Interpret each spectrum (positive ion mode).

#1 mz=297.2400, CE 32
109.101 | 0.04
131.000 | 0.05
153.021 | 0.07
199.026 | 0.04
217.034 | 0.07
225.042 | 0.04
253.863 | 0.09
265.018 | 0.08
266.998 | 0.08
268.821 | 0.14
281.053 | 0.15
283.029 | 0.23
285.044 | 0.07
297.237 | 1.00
Unassigned. The spectrum may be mixed. RT 15.8 min.

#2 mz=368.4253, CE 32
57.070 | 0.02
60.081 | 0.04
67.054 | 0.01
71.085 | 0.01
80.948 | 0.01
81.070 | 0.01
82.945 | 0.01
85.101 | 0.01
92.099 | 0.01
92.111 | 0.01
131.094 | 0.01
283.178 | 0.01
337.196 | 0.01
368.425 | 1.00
Tentatively docosyl(trimethyl)azanium, CCCCCCCCCCCCCCCCCCCCCC[N+](C)(C)C or a related isomer (C25H54N, [M]+). Likely class: Organonitrogen compounds. Confidence 0.59. RT 15.8 min.
Structure candidates for C25H54N [M]+, most likely first: docosyl(trimethyl)azanium, CCCCCCCCCCCCCCCCCCCCCC[N+](C)(C)C (0.59) | not listed (0.41)
Assigned peaks: 368.425 = C25H54N+ precursor | 85.101 = C6H13+ | 71.085 = C5H11+ | 60.081 = C3H10N+ | 57.070 = C4H9+

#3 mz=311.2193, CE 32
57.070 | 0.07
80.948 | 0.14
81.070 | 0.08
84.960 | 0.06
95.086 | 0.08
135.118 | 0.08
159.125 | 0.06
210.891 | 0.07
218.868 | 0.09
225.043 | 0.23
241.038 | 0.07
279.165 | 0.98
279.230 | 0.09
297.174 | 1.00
Tentative composition C16H32NaO4+. A better scan would help confirm this. The spectrum may be mixed. RT 15.8 min.

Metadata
Source: Homo sapiens
Mass spectrometer: Thermo Q Exactive HF-X Orbitrap
Run details: clinical group: low semen quality; material: seminal plasma; birth outcome: Not-live birth; chromatography: Reversed phase; Acquity UPLC HSS T3 C18 (100 x 2.1mm, 1.8um); seminal quality: LSQ
Study: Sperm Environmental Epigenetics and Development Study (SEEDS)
